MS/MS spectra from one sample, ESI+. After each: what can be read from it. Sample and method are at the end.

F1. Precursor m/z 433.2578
Major [>25%]	308.112 415.248 [C25H35O5+] 397.237 [C25H33O4+] 95.086 [C7H11+] 109.101 [C8H13+] 81.070 [C6H9+] 433.259 [C25H37O6+ precursor] 266.102 107.085 [C8H11+] 121.101 397.310 159.117 [C12H15+] 290.102 379.226 [C25H31O3+] 166.086 145.101 [C11H13+] 216.102 119.086 [C9H11+] 157.101 [C12H13+] 147.117 [C11H15+] 379.301 294.097 93.070 [C7H9+] 269.189 [C19H25O+] 133.101 [C10H13+] 85.065 [C5H9O+]
Moderate [5-25%]	105.070 [C8H9+] 416.250
Assignment: Composition C25H37O6+; not identified further. This scan alone may not settle the call. Estimated probability 0.96. It comes off at 3.3 min.

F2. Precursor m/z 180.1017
Major [>25%]	180.102 [C10H14NO2+ precursor]
Moderate [5-25%]	120.081 [C8H10N+] 162.091 [C10H12NO+]
Minor [<5%]	120.044 [C7H6NO+] 121.088 56.965 147.044 121.101 138.091 [C8H12NO+] 111.968 123.080 [C8H11O+] 97.991 133.101 119.085 [C9H11+] 107.086 [C8H11+] 121.065 [C8H9O+] 93.070 [C7H9+] 120.053 135.117 81.070 [C6H9+] 116.002 135.081 [C9H11O+] 161.097 163.112 119.049 [C8H7O+] 91.054 [C7H7+] 105.070 [C8H9+] 129.979
Assignment: C10H14NO2+; most likely C10H13NO2 as [M+H]+. No structure assigned. Estimated probability 0.76. It comes off at 3.3 min.

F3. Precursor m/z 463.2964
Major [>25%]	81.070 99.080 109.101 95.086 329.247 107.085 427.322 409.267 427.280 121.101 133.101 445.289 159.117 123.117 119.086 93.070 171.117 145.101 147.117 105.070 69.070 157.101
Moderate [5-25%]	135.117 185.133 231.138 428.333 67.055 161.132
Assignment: Losses from the precursor: HCl to 427.322. Fragments with one fitting formula: 171.117 C13H15+, 161.132 C12H17+, 159.117 C12H15+, 157.101 C12H13+, 147.117 C11H15+, 145.101 C11H13+, 135.117 C10H15+, 133.101 C10H13+, 123.117 C9H15+, 119.086 C9H11+, 109.101 C8H13+, 107.085 C8H11+, 105.070 C8H9+, 95.086 C7H11+, 93.070 C7H9+, 81.070 C6H9+, 69.070 C5H9+, 67.055 C5H7+. Candidate ion formulas, none certain: C27H44O4P+ 0.38; C26H43N2O3S+ 0.09. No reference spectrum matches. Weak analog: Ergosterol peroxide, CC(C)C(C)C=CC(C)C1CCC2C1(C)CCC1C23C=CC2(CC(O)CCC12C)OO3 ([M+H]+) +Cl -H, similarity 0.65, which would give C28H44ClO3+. It comes off at 3.3 min.

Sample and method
Source: Rattus norvegicus
Mass spectrometer: Q Exactive
Study design: Fecal metabolomics of male Sprague Dawley rats fed a control diet or a prebiotic diet (galactooligosaccharides and polydextrose) over several weeks. Samples were collected at two research sites, alongside environmental and blank controls.
Material: feces
Study: ONR RatStudy
Tags: Sleep Deprivation
